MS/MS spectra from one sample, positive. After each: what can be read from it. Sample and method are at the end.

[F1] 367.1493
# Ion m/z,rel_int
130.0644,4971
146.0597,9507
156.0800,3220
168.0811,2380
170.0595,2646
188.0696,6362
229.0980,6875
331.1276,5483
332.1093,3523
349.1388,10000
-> [M+H]+ of C17H22N2O7; best candidate, uncertain: 1-beta-D-Glucopyranosyl-L-tryptophan, NC(Cc1cn(C2OC(CO)C(O)C(O)C2O)c2ccccc12)C(=O)O. Class: Nucleoside and nucleotide analogues. (p = 0.67). Eluted at 50 s.
Candidates for C17H22N2O7 [M+H]+, with the chance of each: 1-beta-D-Glucopyranosyl-L-tryptophan, NC(Cc1cn(C2OC(CO)C(O)C(O)C2O)c2ccccc12)C(=O)O (0.67) | Tryptophan 2-C-mannoside, NC(Cc1c(C2OC(CO)C(O)C(O)C2O)[nH]c2ccccc12)C(=O)O (0.09) | something else (0.24)
Peaks: 130.0644 = C9H8N+ | 146.0597 = C9H8NO+ | 156.0800 = C11H10N+ | 168.0811 = C12H10N+ | 170.0595 = C11H8NO+ | 188.0696 = C11H10NO2+ | 229.0980 = C13H13N2O2+ | 331.1276 = C17H19N2O5+ | 332.1093 = C17H18NO6+ | 349.1388 = C17H21N2O6+

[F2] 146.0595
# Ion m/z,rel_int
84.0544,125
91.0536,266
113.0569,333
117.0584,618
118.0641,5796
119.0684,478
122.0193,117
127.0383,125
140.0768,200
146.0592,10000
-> Ion formula C9H8NO+; adduct and structure open. This scan alone may not settle the call. (p = 0.98). Eluted at 52 s.
Peaks: 91.0536 = C7H7+ | 118.0641 = C8H8N+ | 146.0592 = C9H8NO+ (precursor)

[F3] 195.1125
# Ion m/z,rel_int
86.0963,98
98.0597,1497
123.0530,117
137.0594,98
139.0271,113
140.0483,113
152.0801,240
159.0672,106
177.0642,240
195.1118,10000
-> Ion formula probably C10H15N2O2+. (p = 0.81). Eluted at 53 s.
Peaks: 86.0963 = C5H12N+ | 98.0597 = C5H8NO+ | 137.0594 = C8H9O2+ | 195.1118 = C10H15N2O2+ (precursor)

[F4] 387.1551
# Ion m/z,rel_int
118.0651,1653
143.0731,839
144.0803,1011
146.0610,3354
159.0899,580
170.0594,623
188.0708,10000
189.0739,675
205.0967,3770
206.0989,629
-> Ion formula probably C20H23N2O6+. Class: Carboxylic acids and derivatives. (p = 0.60). Eluted at 53 s.
Peaks: 118.0651 = C8H8N+ | 144.0803 = C10H10N+ | 170.0594 = C11H8NO+ | 188.0708 = C11H10NO2+ | 205.0967 = C11H13N2O2+

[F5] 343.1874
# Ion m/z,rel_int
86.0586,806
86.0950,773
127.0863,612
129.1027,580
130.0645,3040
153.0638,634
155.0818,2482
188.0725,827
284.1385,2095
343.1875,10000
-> Ion formula probably C17H23N6O2+. (p = 0.54). Eluted at 53 s.
Candidates for C17H22N6O2 [M+H]+, with the chance of each: NC(N)=NCCCC1NC(=O)C(Cc2c[nH]c3ccccc23)NC1=O (0.14) | something else (0.86)
Peaks: 86.0950 = C5H12N+ | 127.0863 = C6H11N2O+ | 129.1027 = C6H13N2O+ | 130.0645 = C9H8N+ | 153.0638 = C5H7N5O+• | 155.0818 = C7H11N2O2+ | 284.1385 = C16H18N3O2+ | 343.1875 = C17H23N6O2+ (precursor)

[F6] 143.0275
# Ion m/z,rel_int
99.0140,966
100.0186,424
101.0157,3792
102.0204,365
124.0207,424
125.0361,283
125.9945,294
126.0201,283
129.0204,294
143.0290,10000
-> Losses from the precursor: C2H2O to 101.0157. Tentative formulas, best first: C5H7N2OS+ (score 0.38, explains 50%). Eluted at 55 s.

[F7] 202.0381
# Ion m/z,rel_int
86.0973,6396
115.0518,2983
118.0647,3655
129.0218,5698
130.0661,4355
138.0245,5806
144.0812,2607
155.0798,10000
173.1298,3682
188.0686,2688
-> Unknown. Eluted at 55 s.

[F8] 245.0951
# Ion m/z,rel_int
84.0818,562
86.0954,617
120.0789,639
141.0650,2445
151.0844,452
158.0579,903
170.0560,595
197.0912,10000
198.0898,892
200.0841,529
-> [M+H]+ of C10H16N2O3S; a weak lead is CSCCC1NC(=O)C2CC(O)CN2C1=O or something close to it. (p = 0.55). Eluted at 56 s.
Candidates for C10H16N2O3S [M+H]+, with the chance of each: CSCCC1NC(=O)C2CC(O)CN2C1=O (0.55) | something else (0.45)
Peaks: 86.0954 = C5H12N+ | 141.0650 = C6H9N2O2+ | 197.0912 = C9H13N2O3+

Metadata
Organism listed for the study: Homo sapiens
Instrument: maXis
Study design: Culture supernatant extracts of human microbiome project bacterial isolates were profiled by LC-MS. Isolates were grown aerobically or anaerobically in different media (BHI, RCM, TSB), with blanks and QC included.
This injection: medium: reinforced clostridial medium; material: culture supernatant; setting: anaerobic; extract: SPE, 100% methanol elution; method: C18 reverse phase, positive ESI, maXis Impact HD; strain: Propionibacterium acnes HL027PA2
Dataset: HMP cultures full set
